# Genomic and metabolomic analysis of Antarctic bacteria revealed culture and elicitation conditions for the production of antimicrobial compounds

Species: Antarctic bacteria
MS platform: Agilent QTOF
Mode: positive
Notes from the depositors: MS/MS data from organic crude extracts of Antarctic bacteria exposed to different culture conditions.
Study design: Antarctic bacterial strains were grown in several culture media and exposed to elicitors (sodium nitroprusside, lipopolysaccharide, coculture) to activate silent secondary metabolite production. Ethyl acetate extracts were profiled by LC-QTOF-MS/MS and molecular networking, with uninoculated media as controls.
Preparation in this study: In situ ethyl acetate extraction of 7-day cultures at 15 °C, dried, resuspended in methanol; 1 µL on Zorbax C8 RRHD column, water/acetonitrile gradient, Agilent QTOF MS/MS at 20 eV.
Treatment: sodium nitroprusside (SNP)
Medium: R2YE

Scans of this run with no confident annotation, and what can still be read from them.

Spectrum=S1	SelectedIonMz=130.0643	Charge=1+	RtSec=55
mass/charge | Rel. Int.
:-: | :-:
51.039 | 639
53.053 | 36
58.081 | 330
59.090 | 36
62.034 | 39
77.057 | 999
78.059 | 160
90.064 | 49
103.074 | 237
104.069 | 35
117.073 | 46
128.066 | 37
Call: Composition C9H8N+; not identified further. A better scan would help confirm this. Some main peaks are unassigned, so the spectrum may be mixed.

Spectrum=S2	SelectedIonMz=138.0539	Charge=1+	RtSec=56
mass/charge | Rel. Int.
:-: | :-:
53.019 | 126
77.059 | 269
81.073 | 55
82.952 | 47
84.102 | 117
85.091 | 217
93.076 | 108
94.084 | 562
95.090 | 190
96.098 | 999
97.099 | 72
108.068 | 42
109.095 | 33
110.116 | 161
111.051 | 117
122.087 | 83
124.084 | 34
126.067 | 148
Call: Tentative composition C7H8NO2+. A better scan would help confirm this.

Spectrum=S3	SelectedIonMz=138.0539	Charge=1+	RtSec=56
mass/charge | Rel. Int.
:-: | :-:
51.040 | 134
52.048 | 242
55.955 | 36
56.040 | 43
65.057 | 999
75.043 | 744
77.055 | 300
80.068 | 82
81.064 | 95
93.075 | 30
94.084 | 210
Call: Tentative composition C7H8NO2+. Some main peaks are unassigned, so the spectrum may be mixed.

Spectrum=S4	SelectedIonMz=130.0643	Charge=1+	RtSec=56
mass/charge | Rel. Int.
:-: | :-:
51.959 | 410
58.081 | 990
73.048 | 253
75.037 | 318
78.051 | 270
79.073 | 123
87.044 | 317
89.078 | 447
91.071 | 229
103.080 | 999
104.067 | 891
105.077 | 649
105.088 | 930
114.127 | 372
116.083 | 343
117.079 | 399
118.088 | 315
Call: Composition C9H8N+; not identified further. A better scan would help confirm this.

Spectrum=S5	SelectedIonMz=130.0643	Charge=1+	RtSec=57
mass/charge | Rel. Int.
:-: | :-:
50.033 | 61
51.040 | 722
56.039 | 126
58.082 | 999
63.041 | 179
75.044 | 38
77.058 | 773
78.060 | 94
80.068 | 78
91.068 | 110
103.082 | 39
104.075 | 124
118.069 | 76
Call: Composition C9H8N+; not identified further. A better scan would help confirm this. Some main peaks are unassigned, so the spectrum may be mixed.

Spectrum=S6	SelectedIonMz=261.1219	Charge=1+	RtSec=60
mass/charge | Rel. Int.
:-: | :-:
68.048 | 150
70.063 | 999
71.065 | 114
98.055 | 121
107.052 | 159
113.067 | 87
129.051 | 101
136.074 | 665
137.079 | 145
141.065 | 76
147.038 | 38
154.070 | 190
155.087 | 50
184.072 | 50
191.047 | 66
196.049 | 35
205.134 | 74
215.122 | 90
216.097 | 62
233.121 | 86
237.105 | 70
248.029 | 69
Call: Composition C14H17N2O3+; not identified further. A better scan would help confirm this. Some main peaks are unassigned, so the spectrum may be mixed.

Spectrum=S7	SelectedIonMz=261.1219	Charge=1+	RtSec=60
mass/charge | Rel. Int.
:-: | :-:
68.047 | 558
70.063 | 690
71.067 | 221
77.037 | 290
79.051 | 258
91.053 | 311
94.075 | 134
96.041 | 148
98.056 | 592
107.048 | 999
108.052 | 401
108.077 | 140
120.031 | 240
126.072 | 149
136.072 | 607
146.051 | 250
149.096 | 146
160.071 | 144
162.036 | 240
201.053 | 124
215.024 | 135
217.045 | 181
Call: Assigned ions: 107.048 C7H7O+, 70.063 C4H8N+. [M+H]+ of C14H16N2O3; a weak lead is cyclo(tyrosyl-prolyl), O=C1NC(Cc2ccc(O)cc2)C(=O)N2CCCC12 or something close to it.

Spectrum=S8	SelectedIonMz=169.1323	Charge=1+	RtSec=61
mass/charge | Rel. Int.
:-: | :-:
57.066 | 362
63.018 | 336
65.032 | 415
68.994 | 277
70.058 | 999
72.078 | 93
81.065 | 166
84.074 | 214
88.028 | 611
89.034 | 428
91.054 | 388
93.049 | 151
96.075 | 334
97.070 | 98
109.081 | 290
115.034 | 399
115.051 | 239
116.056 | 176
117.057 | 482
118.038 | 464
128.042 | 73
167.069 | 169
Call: Tentative composition C9H17N2O+. A better scan would help confirm this. Some main peaks are unassigned, so the spectrum may be mixed.

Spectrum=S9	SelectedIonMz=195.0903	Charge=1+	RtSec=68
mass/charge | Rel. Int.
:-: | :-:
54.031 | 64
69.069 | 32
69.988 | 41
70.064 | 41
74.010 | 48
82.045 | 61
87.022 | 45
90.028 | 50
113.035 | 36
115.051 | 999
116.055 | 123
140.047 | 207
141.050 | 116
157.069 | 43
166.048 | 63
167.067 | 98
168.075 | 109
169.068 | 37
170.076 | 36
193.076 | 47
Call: Tentative composition C13H11N2+. A better scan would help confirm this. Some main peaks are unassigned, so the spectrum may be mixed.

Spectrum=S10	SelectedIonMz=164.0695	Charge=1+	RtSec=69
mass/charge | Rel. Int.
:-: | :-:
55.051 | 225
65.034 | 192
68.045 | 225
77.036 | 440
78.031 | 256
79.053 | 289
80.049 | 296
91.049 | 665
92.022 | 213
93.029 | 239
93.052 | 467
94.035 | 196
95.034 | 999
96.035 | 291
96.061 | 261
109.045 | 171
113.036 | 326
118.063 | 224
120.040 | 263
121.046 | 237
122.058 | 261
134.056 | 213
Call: Mass differences fit C2H2O to 122.058, CH2O2 to 118.063. Assigned ions: 122.058 C7H8NO+, 80.049 C5H6N+, 79.053 C6H7+. Tentative composition C9H10NO2+. Some main peaks are unassigned, so the spectrum may be mixed.

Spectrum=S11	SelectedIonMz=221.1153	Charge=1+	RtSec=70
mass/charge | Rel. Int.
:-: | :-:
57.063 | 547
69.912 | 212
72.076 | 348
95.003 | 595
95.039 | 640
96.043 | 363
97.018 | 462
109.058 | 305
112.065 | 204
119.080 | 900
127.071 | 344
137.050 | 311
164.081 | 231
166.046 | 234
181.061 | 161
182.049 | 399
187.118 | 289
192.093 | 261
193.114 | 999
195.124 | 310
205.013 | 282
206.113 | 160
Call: Formula: undetermined. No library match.

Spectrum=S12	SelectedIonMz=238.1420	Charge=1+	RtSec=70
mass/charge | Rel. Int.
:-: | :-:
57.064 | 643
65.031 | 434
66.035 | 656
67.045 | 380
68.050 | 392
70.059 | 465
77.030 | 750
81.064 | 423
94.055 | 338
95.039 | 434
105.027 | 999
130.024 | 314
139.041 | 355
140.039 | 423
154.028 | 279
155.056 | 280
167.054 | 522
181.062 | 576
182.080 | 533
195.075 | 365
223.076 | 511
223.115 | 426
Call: Mass differences fit C4H8 to 182.080. Low-mass fragments fit 68.050 C4H6N+. Formula: undetermined. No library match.

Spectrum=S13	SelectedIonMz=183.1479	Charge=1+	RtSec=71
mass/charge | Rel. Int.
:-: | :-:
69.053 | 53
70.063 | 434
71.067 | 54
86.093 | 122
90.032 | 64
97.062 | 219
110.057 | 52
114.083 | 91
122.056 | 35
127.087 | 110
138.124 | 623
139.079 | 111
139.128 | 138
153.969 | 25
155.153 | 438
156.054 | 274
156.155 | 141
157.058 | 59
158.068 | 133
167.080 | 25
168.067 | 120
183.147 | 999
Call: Mass differences fit CO to 155.153, C4H8 to 127.087. Tentative composition C10H19N2O+. A better scan would help confirm this.

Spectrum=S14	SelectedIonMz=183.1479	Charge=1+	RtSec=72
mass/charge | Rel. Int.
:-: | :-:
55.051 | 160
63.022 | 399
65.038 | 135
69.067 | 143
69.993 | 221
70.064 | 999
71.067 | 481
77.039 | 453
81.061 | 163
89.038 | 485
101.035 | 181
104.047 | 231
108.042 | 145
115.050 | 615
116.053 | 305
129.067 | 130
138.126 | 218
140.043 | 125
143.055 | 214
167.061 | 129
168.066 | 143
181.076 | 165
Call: Mass differences fit CH3NO to 138.126. Tentative composition C10H19N2O+. A better scan would help confirm this. Some main peaks are unassigned, so the spectrum may be mixed.

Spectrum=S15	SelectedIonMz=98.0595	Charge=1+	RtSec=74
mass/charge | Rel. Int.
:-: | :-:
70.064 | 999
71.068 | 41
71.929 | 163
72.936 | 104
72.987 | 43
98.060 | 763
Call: Mass differences fit CO to 70.064. Likely formula C5H7NO ([M+H]+, ion C5H8NO+).
Chance of each structure: Proline, O=C(O)C1CCCN1 as [M+H-H2O]+ 17%; 2,4-Dimethyloxazole, Cc1coc(C)n1 as [M+H]+ 4%; 5-methyl-2,3-dihydropyrrol-4-one, CC1=NCCC1=O as [M+H]+ 3%; other 76%

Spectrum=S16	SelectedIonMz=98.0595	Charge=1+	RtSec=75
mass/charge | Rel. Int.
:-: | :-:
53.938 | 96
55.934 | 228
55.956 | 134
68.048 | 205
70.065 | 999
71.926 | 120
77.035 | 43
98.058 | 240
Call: Mass differences fit CO to 70.065. Tentative composition C5H8NO+.
Chance of each structure for C5H7NO [M+H]+: 1-azabicyclo[2.1.1]hexan-3-one, O=C1CN2CC1C2 12%; other 88%

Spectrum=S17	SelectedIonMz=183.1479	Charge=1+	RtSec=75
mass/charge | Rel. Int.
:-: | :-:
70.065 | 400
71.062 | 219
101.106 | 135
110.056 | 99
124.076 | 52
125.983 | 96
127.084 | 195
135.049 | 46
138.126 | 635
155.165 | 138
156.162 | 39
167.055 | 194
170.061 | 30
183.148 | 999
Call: Mass differences fit CH3NO to 138.126. Composition C10H19N2O+; not identified further. A better scan would help confirm this.

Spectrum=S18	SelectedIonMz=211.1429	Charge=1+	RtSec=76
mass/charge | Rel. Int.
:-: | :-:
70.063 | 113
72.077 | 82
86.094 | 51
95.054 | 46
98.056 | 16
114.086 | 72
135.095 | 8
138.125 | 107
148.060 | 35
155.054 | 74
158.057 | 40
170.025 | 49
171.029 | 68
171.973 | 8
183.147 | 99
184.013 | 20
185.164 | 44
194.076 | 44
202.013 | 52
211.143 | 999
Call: Mass differences fit CO to 183.147. Likely formula C11H18N2O2 ([M+H]+, ion C11H19N2O2+).

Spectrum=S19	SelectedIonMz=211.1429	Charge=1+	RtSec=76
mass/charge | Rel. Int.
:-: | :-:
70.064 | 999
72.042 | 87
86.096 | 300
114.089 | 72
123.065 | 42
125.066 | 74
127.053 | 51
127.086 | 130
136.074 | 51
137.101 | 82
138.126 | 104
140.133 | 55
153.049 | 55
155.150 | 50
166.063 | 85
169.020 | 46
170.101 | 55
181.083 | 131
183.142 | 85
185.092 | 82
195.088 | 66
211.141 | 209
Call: Peaks explained: 138.126 C9H16N+, 136.074 C8H10NO+, 127.086 C6H11N2O+, 114.089 C6H12NO+, 86.096 C5H12N+, 70.064 C4H8N+. Likely Cyclo(proline-leucine), CC(C)CC1NC(=O)C2CCCN2C1=O or a close isomer (C11H18N2O2, [M+H]+). Class: Carboxylic acids and derivatives.
Chance of each structure for C11H18N2O2 [M+H]+: Cyclo(proline-leucine), CC(C)CC1NC(=O)C2CCCN2C1=O 35%; other 65%

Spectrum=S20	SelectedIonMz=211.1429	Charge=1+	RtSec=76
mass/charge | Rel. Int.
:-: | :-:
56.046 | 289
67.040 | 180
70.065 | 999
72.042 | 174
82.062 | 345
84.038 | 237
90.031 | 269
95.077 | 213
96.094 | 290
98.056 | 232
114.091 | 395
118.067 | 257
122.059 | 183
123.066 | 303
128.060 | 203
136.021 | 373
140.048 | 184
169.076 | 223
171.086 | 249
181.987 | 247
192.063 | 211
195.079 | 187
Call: Fragment formulas: 122.059 C7H8NO+, 114.091 C6H12NO+, 70.065 C4H8N+. Tentative composition C11H19N2O2+. Some main peaks are unassigned, so the spectrum may be mixed.

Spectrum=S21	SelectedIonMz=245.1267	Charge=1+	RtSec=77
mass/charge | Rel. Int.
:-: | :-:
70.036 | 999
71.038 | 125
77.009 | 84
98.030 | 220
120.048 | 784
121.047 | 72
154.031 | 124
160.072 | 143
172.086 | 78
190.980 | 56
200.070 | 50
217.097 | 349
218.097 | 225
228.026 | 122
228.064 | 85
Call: Mass differences fit C2H4 to 217.097. Tentative composition C14H17N2O2+. A better scan would help confirm this.

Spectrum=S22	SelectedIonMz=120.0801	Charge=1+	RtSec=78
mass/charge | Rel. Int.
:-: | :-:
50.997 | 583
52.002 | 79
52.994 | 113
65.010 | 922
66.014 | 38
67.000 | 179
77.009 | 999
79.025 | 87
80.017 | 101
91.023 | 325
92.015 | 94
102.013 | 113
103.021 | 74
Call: Tentative composition C8H10N+. A better scan would help confirm this. Some main peaks are unassigned, so the spectrum may be mixed.
